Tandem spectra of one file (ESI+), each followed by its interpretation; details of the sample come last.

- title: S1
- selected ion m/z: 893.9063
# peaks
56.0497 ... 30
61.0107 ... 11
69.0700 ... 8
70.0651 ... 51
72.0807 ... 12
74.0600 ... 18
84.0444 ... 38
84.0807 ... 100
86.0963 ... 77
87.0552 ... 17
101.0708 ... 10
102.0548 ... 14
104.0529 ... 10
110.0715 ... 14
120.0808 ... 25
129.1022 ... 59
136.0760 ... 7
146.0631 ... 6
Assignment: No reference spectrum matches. Formula: undetermined. Low-mass fragments fit 136.0760 C8H10NO+, 129.1022 C6H13N2O+, 120.0808 C8H10N+, 102.0548 C4H8NO2+, 101.0708 C4H9N2O+, 87.0552 C3H7N2O+, 86.0963 C5H12N+, 84.0807 C5H10N+, 84.0444 C4H6NO+, 74.0600 C3H8NO+, 72.0807 C4H10N+, 70.0651 C4H8N+, 69.0700 C5H9+, 56.0497 C3H6N+. Commonly read as 120.0808 (phenylalanine immonium), 86.0963 (leucine or isoleucine immonium), 84.0807 (lysine or pipecolate immonium), though other structures fit. Elutes at 4.8 min.

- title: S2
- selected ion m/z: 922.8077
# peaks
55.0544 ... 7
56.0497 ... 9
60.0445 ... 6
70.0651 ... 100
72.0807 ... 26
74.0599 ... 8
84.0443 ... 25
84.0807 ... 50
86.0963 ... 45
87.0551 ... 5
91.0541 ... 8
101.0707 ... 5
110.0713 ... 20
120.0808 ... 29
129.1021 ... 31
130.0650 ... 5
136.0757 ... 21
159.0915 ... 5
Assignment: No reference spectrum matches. Formula: undetermined. Low-mass fragments fit 159.0915 C10H11N2+, 136.0757 C8H10NO+, 129.1021 C6H13N2O+, 120.0808 C8H10N+, 110.0713 C5H8N3+, 91.0541 C7H7+, 86.0963 C5H12N+, 84.0807 C5H10N+, 84.0443 C4H6NO+, 74.0599 C3H8NO+, 72.0807 C4H10N+, 70.0651 C4H8N+, 60.0445 C2H6NO+, 56.0497 C3H6N+, 55.0544 C4H7+. Commonly read as 136.0757 (tyrosine immonium), 120.0808 (phenylalanine immonium), 110.0713 (histidine immonium), though other structures fit. Elutes at 4.9 min.

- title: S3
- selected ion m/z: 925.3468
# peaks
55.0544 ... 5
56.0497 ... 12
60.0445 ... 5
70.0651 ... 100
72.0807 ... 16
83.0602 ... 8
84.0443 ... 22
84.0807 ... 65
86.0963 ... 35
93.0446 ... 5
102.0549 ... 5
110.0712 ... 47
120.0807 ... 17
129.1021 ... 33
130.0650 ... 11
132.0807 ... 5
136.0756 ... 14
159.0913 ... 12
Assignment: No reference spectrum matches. Formula: undetermined. Low-mass fragments fit 159.0913 C10H11N2+, 136.0756 C8H10NO+, 132.0807 C9H10N+, 130.0650 C9H8N+, 129.1021 C6H13N2O+, 120.0807 C8H10N+, 110.0712 C5H8N3+, 93.0446 C5H5N2+, 86.0963 C5H12N+, 84.0807 C5H10N+, 84.0443 C4H6NO+, 83.0602 C4H7N2+, 72.0807 C4H10N+, 70.0651 C4H8N+, 56.0497 C3H6N+. Commonly read as 120.0807 (phenylalanine immonium), 110.0712 (histidine immonium), 86.0963 (leucine or isoleucine immonium), though other structures fit. Elutes at 4.9 min.

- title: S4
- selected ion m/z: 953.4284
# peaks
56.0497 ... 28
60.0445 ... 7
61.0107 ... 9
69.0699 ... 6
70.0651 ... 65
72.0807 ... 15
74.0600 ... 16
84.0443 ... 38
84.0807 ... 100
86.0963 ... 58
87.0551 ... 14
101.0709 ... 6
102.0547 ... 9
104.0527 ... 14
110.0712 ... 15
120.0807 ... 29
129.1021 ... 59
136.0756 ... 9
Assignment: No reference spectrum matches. Formula: undetermined. Low-mass fragments fit 136.0756 C8H10NO+, 129.1021 C6H13N2O+, 120.0807 C8H10N+, 110.0712 C5H8N3+, 102.0547 C4H8NO2+, 101.0709 C4H9N2O+, 87.0551 C3H7N2O+, 86.0963 C5H12N+, 84.0807 C5H10N+, 84.0443 C4H6NO+, 74.0600 C3H8NO+, 72.0807 C4H10N+, 70.0651 C4H8N+, 69.0699 C5H9+, 60.0445 C2H6NO+, 56.0497 C3H6N+. Commonly read as 120.0807 (phenylalanine immonium), 110.0712 (histidine immonium), 86.0963 (leucine or isoleucine immonium), though other structures fit. Elutes at 4.7 min.

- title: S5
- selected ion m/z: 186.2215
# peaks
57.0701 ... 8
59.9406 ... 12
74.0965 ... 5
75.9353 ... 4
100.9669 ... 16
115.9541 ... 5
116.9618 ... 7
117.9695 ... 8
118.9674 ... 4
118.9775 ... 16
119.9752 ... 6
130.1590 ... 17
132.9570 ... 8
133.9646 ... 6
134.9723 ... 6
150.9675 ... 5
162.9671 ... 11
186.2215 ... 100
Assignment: Composition C12H28N+; not identified further. Elutes at 4.8 min.

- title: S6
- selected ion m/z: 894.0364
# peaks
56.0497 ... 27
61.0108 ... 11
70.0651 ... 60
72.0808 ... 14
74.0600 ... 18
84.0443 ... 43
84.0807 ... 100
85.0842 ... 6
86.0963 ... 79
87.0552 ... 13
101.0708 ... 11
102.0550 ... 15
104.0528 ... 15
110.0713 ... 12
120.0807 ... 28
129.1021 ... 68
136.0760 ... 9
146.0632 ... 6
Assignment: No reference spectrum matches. Formula: undetermined. Low-mass fragments fit 136.0760 C8H10NO+, 129.1021 C6H13N2O+, 120.0807 C8H10N+, 102.0550 C4H8NO2+, 101.0708 C4H9N2O+, 87.0552 C3H7N2O+, 86.0963 C5H12N+, 84.0807 C5H10N+, 84.0443 C4H6NO+, 74.0600 C3H8NO+, 72.0808 C4H10N+, 70.0651 C4H8N+, 56.0497 C3H6N+. Commonly read as 120.0807 (phenylalanine immonium), 86.0963 (leucine or isoleucine immonium), 84.0807 (lysine or pipecolate immonium), though other structures fit. Elutes at 4.7 min.

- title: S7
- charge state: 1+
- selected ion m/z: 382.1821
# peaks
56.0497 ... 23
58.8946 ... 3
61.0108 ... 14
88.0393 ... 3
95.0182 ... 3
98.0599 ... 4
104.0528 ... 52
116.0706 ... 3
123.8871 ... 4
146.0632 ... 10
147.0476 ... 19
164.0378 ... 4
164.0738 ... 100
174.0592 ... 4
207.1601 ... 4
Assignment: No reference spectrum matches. Formula candidates: C23H28NO2S+ (score 0.10, explains 77%). Low-mass fragments fit 56.0497 C3H6N+. Elutes at 4.8 min.

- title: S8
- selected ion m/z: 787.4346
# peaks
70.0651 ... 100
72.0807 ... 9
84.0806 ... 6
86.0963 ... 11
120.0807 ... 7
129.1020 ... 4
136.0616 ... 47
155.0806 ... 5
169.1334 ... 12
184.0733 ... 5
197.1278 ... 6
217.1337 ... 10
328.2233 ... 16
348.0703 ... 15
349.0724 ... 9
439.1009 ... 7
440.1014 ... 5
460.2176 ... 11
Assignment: Ion C38H59N8O10+, likely [M+H]+ of C38H58N8O10; structure open. Class: Polypeptides. Confidence 0.89. Elutes at 4.7 min.
Peak assignments: 439.1009 C23H19O9+ | 348.0703 C16H14NO8+ | 217.1337 C13H17N2O+ | 197.1278 C10H17N2O2+ | 169.1334 C9H17N2O+ | 155.0806 C7H11N2O2+ | 136.0616 C5H6N5+ | 129.1020 C6H13N2O+ | 120.0807 C8H10N+ | 86.0963 C5H12N+ | 84.0806 C5H10N+ | 72.0807 C4H10N+ | 70.0651 C4H8N+

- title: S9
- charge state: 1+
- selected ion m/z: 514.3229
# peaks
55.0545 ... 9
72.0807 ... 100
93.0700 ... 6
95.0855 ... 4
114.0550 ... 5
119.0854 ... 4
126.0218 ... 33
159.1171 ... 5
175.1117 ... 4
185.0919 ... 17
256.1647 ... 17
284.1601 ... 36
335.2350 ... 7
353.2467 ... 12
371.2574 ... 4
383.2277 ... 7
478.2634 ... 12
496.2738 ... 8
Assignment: Tentative composition C24H44N5O7+. This spectrum alone may not be enough to confirm it. Confidence 0.70. Elutes at 4.9 min.
Peak assignments: 383.2277 C18H31N4O5+ | 353.2467 C22H31N3O+• | 284.1601 C13H22N3O4+ | 256.1647 C12H22N3O3+ | 185.0919 C8H13N2O3+ | 175.1117 C12H15O+ | 159.1171 C12H15+ | 114.0550 C5H8NO2+ | 93.0700 C7H9+ | 72.0807 C4H10N+ | 55.0545 C4H7+

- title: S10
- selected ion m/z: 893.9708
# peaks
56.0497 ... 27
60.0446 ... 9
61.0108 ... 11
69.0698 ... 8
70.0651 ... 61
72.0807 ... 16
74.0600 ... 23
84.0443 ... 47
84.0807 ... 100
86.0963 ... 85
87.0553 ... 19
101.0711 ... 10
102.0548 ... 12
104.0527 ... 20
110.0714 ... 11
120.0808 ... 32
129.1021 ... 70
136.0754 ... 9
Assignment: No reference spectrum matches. Formula: undetermined. Low-mass fragments fit 129.1021 C6H13N2O+, 120.0808 C8H10N+, 102.0548 C4H8NO2+, 101.0711 C4H9N2O+, 87.0553 C3H7N2O+, 86.0963 C5H12N+, 84.0807 C5H10N+, 84.0443 C4H6NO+, 74.0600 C3H8NO+, 72.0807 C4H10N+, 70.0651 C4H8N+, 69.0698 C5H9+, 60.0446 C2H6NO+, 56.0497 C3H6N+. Commonly read as 120.0808 (phenylalanine immonium), 86.0963 (leucine or isoleucine immonium), 84.0807 (lysine or pipecolate immonium), though other structures fit. Elutes at 4.7 min.

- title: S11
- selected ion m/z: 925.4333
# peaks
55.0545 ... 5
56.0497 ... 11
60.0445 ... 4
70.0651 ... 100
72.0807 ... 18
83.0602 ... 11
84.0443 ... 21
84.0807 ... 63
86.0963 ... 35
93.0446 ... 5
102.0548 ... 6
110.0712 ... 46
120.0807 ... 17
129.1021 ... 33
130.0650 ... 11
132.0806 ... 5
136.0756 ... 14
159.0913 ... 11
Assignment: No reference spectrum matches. Formula: undetermined. Low-mass fragments fit 159.0913 C10H11N2+, 136.0756 C8H10NO+, 132.0806 C9H10N+, 130.0650 C9H8N+, 129.1021 C6H13N2O+, 120.0807 C8H10N+, 110.0712 C5H8N3+, 102.0548 C4H8NO2+, 86.0963 C5H12N+, 84.0807 C5H10N+, 84.0443 C4H6NO+, 83.0602 C4H7N2+, 72.0807 C4H10N+, 70.0651 C4H8N+, 56.0497 C3H6N+. Commonly read as 120.0807 (phenylalanine immonium), 110.0712 (histidine immonium), 86.0963 (leucine or isoleucine immonium), though other structures fit. Elutes at 4.9 min.

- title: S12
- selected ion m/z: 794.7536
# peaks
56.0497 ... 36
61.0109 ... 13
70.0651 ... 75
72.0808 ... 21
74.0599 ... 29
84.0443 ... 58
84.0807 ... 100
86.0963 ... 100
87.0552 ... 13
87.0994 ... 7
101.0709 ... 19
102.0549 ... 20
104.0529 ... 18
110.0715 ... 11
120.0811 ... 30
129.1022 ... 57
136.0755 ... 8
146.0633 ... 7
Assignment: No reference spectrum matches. Formula: undetermined. Low-mass fragments fit 136.0755 C8H10NO+, 129.1022 C6H13N2O+, 120.0811 C8H10N+, 102.0549 C4H8NO2+, 101.0709 C4H9N2O+, 87.0552 C3H7N2O+, 86.0963 C5H12N+, 84.0807 C5H10N+, 84.0443 C4H6NO+, 74.0599 C3H8NO+, 72.0808 C4H10N+, 70.0651 C4H8N+, 56.0497 C3H6N+. Commonly read as 120.0811 (phenylalanine immonium), 86.0963 (leucine or isoleucine immonium), 84.0807 (lysine or pipecolate immonium), though other structures fit. Elutes at 4.7 min.

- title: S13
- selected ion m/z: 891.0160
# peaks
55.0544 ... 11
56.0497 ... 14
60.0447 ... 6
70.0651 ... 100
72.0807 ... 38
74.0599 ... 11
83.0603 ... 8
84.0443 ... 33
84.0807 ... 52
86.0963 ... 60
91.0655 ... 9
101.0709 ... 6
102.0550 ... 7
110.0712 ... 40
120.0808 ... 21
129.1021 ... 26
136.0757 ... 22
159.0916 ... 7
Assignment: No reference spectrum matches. Formula: undetermined. Low-mass fragments fit 159.0916 C10H11N2+, 136.0757 C8H10NO+, 129.1021 C6H13N2O+, 120.0808 C8H10N+, 110.0712 C5H8N3+, 102.0550 C4H8NO2+, 101.0709 C4H9N2O+, 86.0963 C5H12N+, 84.0807 C5H10N+, 84.0443 C4H6NO+, 83.0603 C4H7N2+, 74.0599 C3H8NO+, 72.0807 C4H10N+, 70.0651 C4H8N+, 60.0447 C2H6NO+, 56.0497 C3H6N+, 55.0544 C4H7+. Commonly read as 136.0757 (tyrosine immonium), 120.0808 (phenylalanine immonium), 110.0712 (histidine immonium), though other structures fit. Elutes at 4.9 min.

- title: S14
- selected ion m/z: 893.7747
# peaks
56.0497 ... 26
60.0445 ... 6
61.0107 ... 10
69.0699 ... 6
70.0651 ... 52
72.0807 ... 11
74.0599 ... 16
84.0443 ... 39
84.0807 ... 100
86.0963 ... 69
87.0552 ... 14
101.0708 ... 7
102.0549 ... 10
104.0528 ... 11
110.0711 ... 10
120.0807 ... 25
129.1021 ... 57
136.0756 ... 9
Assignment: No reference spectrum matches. Formula: undetermined. Low-mass fragments fit 136.0756 C8H10NO+, 129.1021 C6H13N2O+, 120.0807 C8H10N+, 110.0711 C5H8N3+, 102.0549 C4H8NO2+, 101.0708 C4H9N2O+, 87.0552 C3H7N2O+, 86.0963 C5H12N+, 84.0807 C5H10N+, 84.0443 C4H6NO+, 74.0599 C3H8NO+, 72.0807 C4H10N+, 70.0651 C4H8N+, 69.0699 C5H9+, 60.0445 C2H6NO+, 56.0497 C3H6N+. Commonly read as 120.0807 (phenylalanine immonium), 86.0963 (leucine or isoleucine immonium), 84.0807 (lysine or pipecolate immonium), though other structures fit. Elutes at 4.7 min.

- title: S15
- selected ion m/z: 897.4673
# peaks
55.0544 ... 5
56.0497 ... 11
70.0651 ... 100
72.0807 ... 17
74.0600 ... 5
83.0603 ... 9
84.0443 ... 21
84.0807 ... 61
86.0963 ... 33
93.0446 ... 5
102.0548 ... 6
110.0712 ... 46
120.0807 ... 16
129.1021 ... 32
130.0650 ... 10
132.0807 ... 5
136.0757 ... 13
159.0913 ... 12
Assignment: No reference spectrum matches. Formula: undetermined. Low-mass fragments fit 159.0913 C10H11N2+, 136.0757 C8H10NO+, 132.0807 C9H10N+, 130.0650 C9H8N+, 129.1021 C6H13N2O+, 120.0807 C8H10N+, 110.0712 C5H8N3+, 102.0548 C4H8NO2+, 86.0963 C5H12N+, 84.0807 C5H10N+, 84.0443 C4H6NO+, 83.0603 C4H7N2+, 72.0807 C4H10N+, 70.0651 C4H8N+, 56.0497 C3H6N+. Commonly read as 120.0807 (phenylalanine immonium), 110.0712 (histidine immonium), 86.0963 (leucine or isoleucine immonium), though other structures fit. Elutes at 4.9 min.

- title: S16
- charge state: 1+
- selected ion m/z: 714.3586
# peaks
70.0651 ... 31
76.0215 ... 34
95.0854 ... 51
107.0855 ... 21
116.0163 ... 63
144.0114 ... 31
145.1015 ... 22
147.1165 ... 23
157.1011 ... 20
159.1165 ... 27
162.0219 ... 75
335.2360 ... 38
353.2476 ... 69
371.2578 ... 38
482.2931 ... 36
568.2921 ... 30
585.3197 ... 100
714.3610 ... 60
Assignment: Ion C34H56N3O11S+, likely [M+H]+ of C34H55N3O11S; structure open. Confidence 0.78. Elutes at 4.7 min.
Peak assignments: 714.3610 precursor | 585.3197 C29H49N2O8S+ | 371.2578 C24H35O3+ | 162.0219 C5H8NO3S+ | 159.1165 C12H15+ | 157.1011 C12H13+ | 147.1165 C11H15+ | 145.1015 C11H13+ | 144.0114 C5H6NO2S+ | 116.0163 C4H6NOS+ | 107.0855 C8H11+ | 95.0854 C7H11+ | 76.0215 C2H6NS+ | 70.0651 C4H8N+
Structure candidates for C34H55N3O11S [M+H]+, most likely first: CC(C(CC(=O)O)SCC(NC(=O)CCC(N)C(=O)O)C(=O)NCC(=O)O)C1CCC2C3C(O)C(O)C4CC(O)CCC4(C)C3CCC12C (in silico): 0.15 | not listed: 0.85

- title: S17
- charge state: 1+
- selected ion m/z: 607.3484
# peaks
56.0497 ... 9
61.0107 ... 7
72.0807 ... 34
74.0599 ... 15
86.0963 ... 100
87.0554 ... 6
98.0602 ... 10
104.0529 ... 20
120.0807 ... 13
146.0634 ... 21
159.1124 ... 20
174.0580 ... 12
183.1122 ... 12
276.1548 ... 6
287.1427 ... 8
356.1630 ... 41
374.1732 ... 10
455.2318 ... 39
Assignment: Ion C26H51N6O8S+, likely [M+NH4]+ of C26H47N5O8S; structure open. Confidence 0.81. Elutes at 4.8 min.
Peak assignments: 455.2318 C23H37NO6S+• | 374.1732 C16H28N3O5S+ | 356.1630 C16H26N3O4S+ | 276.1548 C11H22N3O5+ | 183.1122 C9H15N2O2+ | 174.0580 C7H12NO2S+ | 159.1124 C7H15N2O2+ | 146.0634 C6H12NOS+ | 120.0807 C8H10N+ | 104.0529 C4H10NS+ | 98.0602 C5H8NO+ | 87.0554 C3H7N2O+ | 86.0963 C5H12N+ | 74.0599 C3H8NO+ | 72.0807 C4H10N+ | 61.0107 C2H5S+ | 56.0497 C3H6N+
Structure candidates for C26H47N5O8S [M+NH4]+, most likely first: CSCCC(NC(C)=O)C(=O)NC(CC(C)C)C(=O)NC(CO)C(=O)NC(C(=O)NC(C(=O)O)C(C)C)C(C)C (in silico): 0.11 | not listed: 0.89

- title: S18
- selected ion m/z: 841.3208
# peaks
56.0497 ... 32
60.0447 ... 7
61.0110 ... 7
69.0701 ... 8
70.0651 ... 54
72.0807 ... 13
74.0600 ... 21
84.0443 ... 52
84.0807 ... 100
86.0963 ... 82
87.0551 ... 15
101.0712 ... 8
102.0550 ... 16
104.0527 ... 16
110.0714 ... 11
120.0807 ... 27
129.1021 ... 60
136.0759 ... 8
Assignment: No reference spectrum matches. Formula: undetermined. Low-mass fragments fit 136.0759 C8H10NO+, 129.1021 C6H13N2O+, 120.0807 C8H10N+, 102.0550 C4H8NO2+, 101.0712 C4H9N2O+, 87.0551 C3H7N2O+, 86.0963 C5H12N+, 84.0807 C5H10N+, 84.0443 C4H6NO+, 74.0600 C3H8NO+, 72.0807 C4H10N+, 70.0651 C4H8N+, 69.0701 C5H9+, 60.0447 C2H6NO+, 56.0497 C3H6N+. Commonly read as 120.0807 (phenylalanine immonium), 86.0963 (leucine or isoleucine immonium), 84.0807 (lysine or pipecolate immonium), though other structures fit. Elutes at 4.7 min.

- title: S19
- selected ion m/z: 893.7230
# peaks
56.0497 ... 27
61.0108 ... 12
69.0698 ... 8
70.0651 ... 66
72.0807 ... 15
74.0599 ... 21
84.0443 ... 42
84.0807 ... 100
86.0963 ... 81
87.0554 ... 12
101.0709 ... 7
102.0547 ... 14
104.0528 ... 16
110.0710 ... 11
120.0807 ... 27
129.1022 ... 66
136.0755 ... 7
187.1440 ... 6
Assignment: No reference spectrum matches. Formula: undetermined. Low-mass fragments fit 136.0755 C8H10NO+, 129.1022 C6H13N2O+, 120.0807 C8H10N+, 110.0710 C5H8N3+, 102.0547 C4H8NO2+, 101.0709 C4H9N2O+, 87.0554 C3H7N2O+, 86.0963 C5H12N+, 84.0807 C5H10N+, 84.0443 C4H6NO+, 74.0599 C3H8NO+, 72.0807 C4H10N+, 70.0651 C4H8N+, 69.0698 C5H9+, 56.0497 C3H6N+. Commonly read as 120.0807 (phenylalanine immonium), 86.0963 (leucine or isoleucine immonium), 84.0807 (lysine or pipecolate immonium), though other structures fit. Elutes at 4.8 min.

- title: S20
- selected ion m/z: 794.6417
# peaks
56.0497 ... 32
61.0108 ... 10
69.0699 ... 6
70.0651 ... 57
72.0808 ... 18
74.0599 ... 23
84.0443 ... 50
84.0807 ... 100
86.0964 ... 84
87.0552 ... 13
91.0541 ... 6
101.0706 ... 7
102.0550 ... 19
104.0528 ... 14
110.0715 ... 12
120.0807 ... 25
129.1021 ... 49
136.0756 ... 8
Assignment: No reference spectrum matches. Formula: undetermined. Low-mass fragments fit 136.0756 C8H10NO+, 129.1021 C6H13N2O+, 120.0807 C8H10N+, 102.0550 C4H8NO2+, 101.0706 C4H9N2O+, 91.0541 C7H7+, 87.0552 C3H7N2O+, 86.0964 C5H12N+, 84.0807 C5H10N+, 84.0443 C4H6NO+, 74.0599 C3H8NO+, 72.0808 C4H10N+, 70.0651 C4H8N+, 69.0699 C5H9+, 56.0497 C3H6N+. Commonly read as 120.0807 (phenylalanine immonium), 86.0964 (leucine or isoleucine immonium), 84.0807 (lysine or pipecolate immonium), though other structures fit. Elutes at 4.7 min.

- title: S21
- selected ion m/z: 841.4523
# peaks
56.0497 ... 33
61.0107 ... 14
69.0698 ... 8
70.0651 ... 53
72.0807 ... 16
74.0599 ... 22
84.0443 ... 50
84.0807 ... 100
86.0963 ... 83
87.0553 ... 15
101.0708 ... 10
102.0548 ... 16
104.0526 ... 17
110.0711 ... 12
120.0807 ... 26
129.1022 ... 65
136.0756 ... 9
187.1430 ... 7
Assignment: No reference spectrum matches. Formula: undetermined. Low-mass fragments fit 136.0756 C8H10NO+, 129.1022 C6H13N2O+, 120.0807 C8H10N+, 110.0711 C5H8N3+, 102.0548 C4H8NO2+, 101.0708 C4H9N2O+, 87.0553 C3H7N2O+, 86.0963 C5H12N+, 84.0807 C5H10N+, 84.0443 C4H6NO+, 74.0599 C3H8NO+, 72.0807 C4H10N+, 70.0651 C4H8N+, 69.0698 C5H9+, 56.0497 C3H6N+. Commonly read as 120.0807 (phenylalanine immonium), 86.0963 (leucine or isoleucine immonium), 84.0807 (lysine or pipecolate immonium), though other structures fit. Elutes at 4.7 min.

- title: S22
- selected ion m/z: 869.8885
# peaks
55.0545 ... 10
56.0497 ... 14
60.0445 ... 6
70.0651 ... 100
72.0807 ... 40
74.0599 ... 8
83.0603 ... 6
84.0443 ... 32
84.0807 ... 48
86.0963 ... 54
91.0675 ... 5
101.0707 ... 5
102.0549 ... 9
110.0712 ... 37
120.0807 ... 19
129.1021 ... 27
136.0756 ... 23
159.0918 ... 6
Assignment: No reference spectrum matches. Formula: undetermined. Low-mass fragments fit 159.0918 C10H11N2+, 136.0756 C8H10NO+, 129.1021 C6H13N2O+, 120.0807 C8H10N+, 110.0712 C5H8N3+, 102.0549 C4H8NO2+, 101.0707 C4H9N2O+, 86.0963 C5H12N+, 84.0807 C5H10N+, 84.0443 C4H6NO+, 83.0603 C4H7N2+, 74.0599 C3H8NO+, 72.0807 C4H10N+, 70.0651 C4H8N+, 60.0445 C2H6NO+, 56.0497 C3H6N+, 55.0545 C4H7+. Commonly read as 136.0756 (tyrosine immonium), 120.0807 (phenylalanine immonium), 110.0712 (histidine immonium), though other structures fit. Elutes at 4.9 min.

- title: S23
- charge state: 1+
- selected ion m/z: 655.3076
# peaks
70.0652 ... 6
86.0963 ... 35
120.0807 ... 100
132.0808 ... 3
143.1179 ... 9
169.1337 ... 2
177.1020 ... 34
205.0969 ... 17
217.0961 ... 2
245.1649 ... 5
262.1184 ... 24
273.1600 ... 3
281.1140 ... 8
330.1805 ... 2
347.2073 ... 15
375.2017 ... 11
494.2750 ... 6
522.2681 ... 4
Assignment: [M+H]+ of C32H42N6O9; a weak lead is CC(C)CC(NC(=O)CNC(=O)C(Cc1ccccc1)NC(=O)CN)C(=O)NC(Cc1ccccc1)C(=O)NC(CC(=O)O)C(=O)O or something close to it. Class: Polypeptides. Confidence 0.52. Elutes at 4.8 min.
Peak assignments: 262.1184 C13H16N3O3+ | 245.1649 C15H21N2O+ | 205.0969 C11H13N2O2+ | 177.1020 C10H13N2O+ | 143.1179 C7H15N2O+ | 120.0807 C8H10N+ | 86.0963 C5H12N+ | 70.0652 C4H8N+
Structure candidates for C32H42N6O9 [M+H]+, most likely first: CC(C)CC(NC(=O)CNC(=O)C(Cc1ccccc1)NC(=O)CN)C(=O)NC(Cc1ccccc1)C(=O)NC(CC(=O)O)C(=O)O: 0.35 | CCC(C)C(NC(=O)CNC(=O)C(Cc1ccccc1)NC(=O)CN)C(=O)NC(Cc1ccccc1)C(=O)NC(CC(=O)O)C(=O)O (in silico): 0.03 | not listed: 0.62

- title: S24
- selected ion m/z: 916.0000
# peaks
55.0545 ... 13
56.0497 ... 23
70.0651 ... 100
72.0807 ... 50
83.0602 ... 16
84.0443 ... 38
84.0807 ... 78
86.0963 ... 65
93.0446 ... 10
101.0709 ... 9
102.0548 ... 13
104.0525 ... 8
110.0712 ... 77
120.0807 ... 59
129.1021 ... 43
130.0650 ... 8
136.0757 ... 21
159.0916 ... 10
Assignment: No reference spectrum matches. Formula: undetermined. Low-mass fragments fit 159.0916 C10H11N2+, 136.0757 C8H10NO+, 130.0650 C9H8N+, 129.1021 C6H13N2O+, 120.0807 C8H10N+, 110.0712 C5H8N3+, 102.0548 C4H8NO2+, 101.0709 C4H9N2O+, 93.0446 C5H5N2+, 86.0963 C5H12N+, 84.0807 C5H10N+, 84.0443 C4H6NO+, 83.0602 C4H7N2+, 72.0807 C4H10N+, 70.0651 C4H8N+, 56.0497 C3H6N+, 55.0545 C4H7+. Commonly read as 136.0757 (tyrosine immonium), 120.0807 (phenylalanine immonium), 110.0712 (histidine immonium), though other structures fit. Elutes at 4.9 min.

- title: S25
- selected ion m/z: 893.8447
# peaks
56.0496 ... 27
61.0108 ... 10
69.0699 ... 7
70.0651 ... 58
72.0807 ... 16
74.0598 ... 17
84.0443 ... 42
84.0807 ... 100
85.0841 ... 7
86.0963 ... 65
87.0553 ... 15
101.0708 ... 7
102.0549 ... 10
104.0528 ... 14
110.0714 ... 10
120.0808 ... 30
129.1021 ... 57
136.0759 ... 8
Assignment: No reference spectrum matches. Formula: undetermined. Low-mass fragments fit 136.0759 C8H10NO+, 129.1021 C6H13N2O+, 120.0808 C8H10N+, 102.0549 C4H8NO2+, 101.0708 C4H9N2O+, 87.0553 C3H7N2O+, 86.0963 C5H12N+, 84.0807 C5H10N+, 84.0443 C4H6NO+, 74.0598 C3H8NO+, 72.0807 C4H10N+, 70.0651 C4H8N+, 69.0699 C5H9+, 56.0496 C3H6N+. Commonly read as 120.0808 (phenylalanine immonium), 86.0963 (leucine or isoleucine immonium), 84.0807 (lysine or pipecolate immonium), though other structures fit. Elutes at 4.8 min.

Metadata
Sample origin: Mus musculus
MS platform: Q Exactive
Material: liver
Genotype: Baat knockout
Extract: 70% methanol
Study: BAAT knockout mouse metabolome
